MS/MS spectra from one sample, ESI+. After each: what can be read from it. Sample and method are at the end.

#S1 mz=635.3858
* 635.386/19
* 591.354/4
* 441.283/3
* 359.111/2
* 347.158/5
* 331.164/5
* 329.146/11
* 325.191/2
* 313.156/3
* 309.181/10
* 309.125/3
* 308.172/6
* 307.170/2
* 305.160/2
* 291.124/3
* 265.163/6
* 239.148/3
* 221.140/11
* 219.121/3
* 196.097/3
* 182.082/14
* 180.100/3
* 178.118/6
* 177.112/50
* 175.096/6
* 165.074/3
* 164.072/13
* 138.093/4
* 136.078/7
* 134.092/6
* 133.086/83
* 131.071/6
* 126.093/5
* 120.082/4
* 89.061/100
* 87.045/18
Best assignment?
[M+H]+ of C28H58O15; best candidate, uncertain: HO-PEG14-OH, OCCOCCOCCOCCOCCOCCOCCOCCOCCOCCOCCOCCOCCOCCO. Likely class: Organooxygen compounds. Confidence 0.64. Eluted at 2.6 min.
Ranked candidates for C28H58O15 [M+H]+: HO-PEG14-OH, OCCOCCOCCOCCOCCOCCOCCOCCOCCOCCOCCOCCOCCOCCO (0.64) | other (0.36)
Assigned peaks: 87.045: C4H7O2+ | 89.061: C4H9O2+ | 131.071: C6H11O3+ | 133.086: C6H13O3+ | 177.112: C8H17O4+ | 221.140: C10H21O5+ | 329.146: C12H25O10+ | 331.164: C12H27O10+ | 347.158: C12H27O11+ | 635.386: precursor

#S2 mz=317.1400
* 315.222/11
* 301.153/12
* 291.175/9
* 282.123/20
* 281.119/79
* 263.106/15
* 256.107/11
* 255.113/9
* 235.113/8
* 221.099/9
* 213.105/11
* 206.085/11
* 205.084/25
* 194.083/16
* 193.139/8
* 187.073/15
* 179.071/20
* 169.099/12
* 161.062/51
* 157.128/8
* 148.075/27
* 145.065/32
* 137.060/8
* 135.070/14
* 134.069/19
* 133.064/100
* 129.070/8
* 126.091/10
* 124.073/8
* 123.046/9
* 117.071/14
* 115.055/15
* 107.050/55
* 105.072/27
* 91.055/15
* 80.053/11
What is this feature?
C18H21O5+; most likely C18H20O5 as [M+H]+. No structure assigned. Eluted at 2.7 min.

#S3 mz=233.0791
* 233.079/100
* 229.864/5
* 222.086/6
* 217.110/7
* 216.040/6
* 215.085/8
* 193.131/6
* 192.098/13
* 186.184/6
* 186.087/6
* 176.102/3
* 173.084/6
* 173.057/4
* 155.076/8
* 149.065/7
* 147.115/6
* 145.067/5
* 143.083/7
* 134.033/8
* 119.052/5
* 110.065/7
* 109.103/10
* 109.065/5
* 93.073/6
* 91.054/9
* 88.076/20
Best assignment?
Ion formula C11H14NaO4+; adduct and structure open. This ion alone may not settle the call. Eluted at 2.7 min.

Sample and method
Sample origin: Homo sapiens
Instrument: maXis
Extract: 90% ethanol
Material: feces (swab extract)
Study: AMG 500 09202016
